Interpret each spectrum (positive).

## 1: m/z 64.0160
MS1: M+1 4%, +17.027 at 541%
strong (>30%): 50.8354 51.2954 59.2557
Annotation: Best ion formula, uncertain: C2H3NNa+. May be an in-source fragment. Some main peaks are unassigned, so the spectrum may be mixed. Retention time: 1474 s. Collision energy 53.

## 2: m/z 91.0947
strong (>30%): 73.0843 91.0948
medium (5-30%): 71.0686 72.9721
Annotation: Best ion formula, uncertain: C4H12NO+. What was isolated is the M+1 isotope of that ion. The spectrum may be mixed. Retention time: 1542 s. Collision energy 53.

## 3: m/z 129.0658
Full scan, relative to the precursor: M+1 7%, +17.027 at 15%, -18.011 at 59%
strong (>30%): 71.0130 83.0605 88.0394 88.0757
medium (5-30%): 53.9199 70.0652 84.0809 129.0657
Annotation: The ion is C5H9N2O2+. Likely class: Carboxylic acids and derivatives. Retention time: 1581 s. Collision energy 53.
Peaks: m/z 70.0652 C4H8N+; m/z 71.0130 C3H3O2+; m/z 83.0605 C4H7N2+; m/z 88.0394 C3H6NO2+; m/z 129.0657 C5H9N2O2+ precursor

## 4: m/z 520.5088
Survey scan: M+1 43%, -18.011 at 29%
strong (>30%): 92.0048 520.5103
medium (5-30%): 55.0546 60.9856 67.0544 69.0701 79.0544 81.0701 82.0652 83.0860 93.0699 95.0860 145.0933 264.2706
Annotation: The ion is C34H66NO2+. Retention time: 1610 s. Collision energy 53.
Peaks: m/z 55.0546 C4H7+; m/z 67.0544 C5H7+; m/z 69.0701 C5H9+; m/z 79.0544 C6H7+; m/z 81.0701 C6H9+; m/z 82.0652 C5H8N+; m/z 83.0860 C6H11+; m/z 93.0699 C7H9+; m/z 95.0860 C7H11+; m/z 520.5103 C34H66NO2+ precursor

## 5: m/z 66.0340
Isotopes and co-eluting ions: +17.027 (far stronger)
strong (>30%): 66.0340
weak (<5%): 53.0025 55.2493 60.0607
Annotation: Best ion formula, uncertain: C4H4N+. Another ion of the same compound would help confirm this. Retention time: 1632 s. Collision energy 53.

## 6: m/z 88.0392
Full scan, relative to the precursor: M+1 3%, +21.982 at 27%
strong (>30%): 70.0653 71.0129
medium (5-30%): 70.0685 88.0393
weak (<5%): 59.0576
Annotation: The ion is C3H6NO2+. This scan alone may not settle the call. Retention time: 1686 s. Collision energy 53.
Peaks: m/z 71.0129 C3H3O2+; m/z 88.0393 C3H6NO2+ precursor

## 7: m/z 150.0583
strong (>30%): 56.0499 61.0110 104.0532 133.0323
medium (5-30%): 63.9730 76.0137 85.0727 91.1030 92.0023 102.0555 102.8756 140.8306
Annotation: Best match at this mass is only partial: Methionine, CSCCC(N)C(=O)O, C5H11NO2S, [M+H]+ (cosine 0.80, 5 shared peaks). Formula: undetermined. Precursor loses NH3 to 133.0323, CH2O2 to 104.0532, CH4S to 102.0555. Fragments with one fitting formula: 102.0555 C4H8NO2+, 56.0499 C3H6N+. Retention time: 1690 s. Collision energy 53.

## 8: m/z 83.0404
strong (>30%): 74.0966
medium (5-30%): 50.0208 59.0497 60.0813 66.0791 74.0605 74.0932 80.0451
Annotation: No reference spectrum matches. Formula: undetermined. The spectrum may be mixed. Retention time: 1721 s. Collision energy 53.

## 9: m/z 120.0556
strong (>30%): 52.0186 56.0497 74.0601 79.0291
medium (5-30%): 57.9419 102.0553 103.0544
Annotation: The ion is C6H6N3+. The spectrum may be mixed. Retention time: 1722 s. Collision energy 53.

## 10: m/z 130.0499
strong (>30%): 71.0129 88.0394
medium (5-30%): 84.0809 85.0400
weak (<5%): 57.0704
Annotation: Likely formula C5H7NO3 ([M+H]+, ion C5H8NO3+). The spectrum may be mixed. Retention time: 1773 s. Collision energy 53.
Peaks: m/z 71.0129 C3H3O2+; m/z 88.0394 C3H6NO2+

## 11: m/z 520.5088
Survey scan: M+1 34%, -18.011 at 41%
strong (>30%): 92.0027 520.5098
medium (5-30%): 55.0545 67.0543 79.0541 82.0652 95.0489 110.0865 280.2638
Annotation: Best ion formula, uncertain: C34H66NO2+. Retention time: 1776 s. Collision energy 53.
Peaks: m/z 55.0545 C4H7+; m/z 67.0543 C5H7+; m/z 79.0541 C6H7+; m/z 82.0652 C5H8N+; m/z 95.0489 C6H7O+; m/z 280.2638 C18H34NO+; m/z 520.5098 C34H66NO2+ precursor

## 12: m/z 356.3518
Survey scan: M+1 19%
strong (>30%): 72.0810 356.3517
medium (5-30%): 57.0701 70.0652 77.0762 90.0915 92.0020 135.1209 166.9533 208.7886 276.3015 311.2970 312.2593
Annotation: Likely formula C22H45NO2 ([M+H]+, ion C22H46NO2+). This scan alone may not settle the call. Retention time: 1798 s. Collision energy 53.
Peaks: m/z 57.0701 C4H9+; m/z 70.0652 C4H8N+; m/z 72.0810 C4H10N+; m/z 90.0915 C4H12NO+; m/z 356.3517 C22H46NO2+ precursor
Chance of each structure for C22H45NO2 [M+H]+: 19% 2-(dimethylamino)ethyl octadecanoate, CCCCCCCCCCCCCCCCCC(=O)OCCN(C)C; 81% something else

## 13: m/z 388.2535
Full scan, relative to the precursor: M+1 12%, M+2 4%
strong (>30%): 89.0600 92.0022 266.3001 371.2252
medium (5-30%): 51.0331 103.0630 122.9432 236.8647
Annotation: Best ion formula, uncertain: C16H38NO9+. This scan alone may not settle the call. Some main peaks are unassigned, so the spectrum may be mixed. Retention time: 1837 s. Collision energy 53.

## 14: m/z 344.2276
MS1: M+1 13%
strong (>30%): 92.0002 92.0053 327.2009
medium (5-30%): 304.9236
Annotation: The ion is C14H34NO8+. This scan alone may not settle the call. Some main peaks are unassigned, so the spectrum may be mixed. Retention time: 1844 s. Collision energy 53.

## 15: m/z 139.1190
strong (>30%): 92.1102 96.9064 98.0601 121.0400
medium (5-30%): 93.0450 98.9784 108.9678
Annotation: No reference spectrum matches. Formula: undetermined. Retention time: 1847 s. Collision energy 53.

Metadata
Organism or sample type: Mus musculus
Instrument: Thermo Q Exactive Orbitrap
Preparation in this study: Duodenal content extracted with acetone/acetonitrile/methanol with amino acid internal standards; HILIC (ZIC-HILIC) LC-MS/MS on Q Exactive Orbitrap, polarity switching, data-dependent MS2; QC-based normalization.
Treatment: intracerebroventricular leptin
Material: duodenum intestinal content
Time: 4 h after injection
Dose: 3 µg per mouse
Sample: treatment group: Leptin
Title: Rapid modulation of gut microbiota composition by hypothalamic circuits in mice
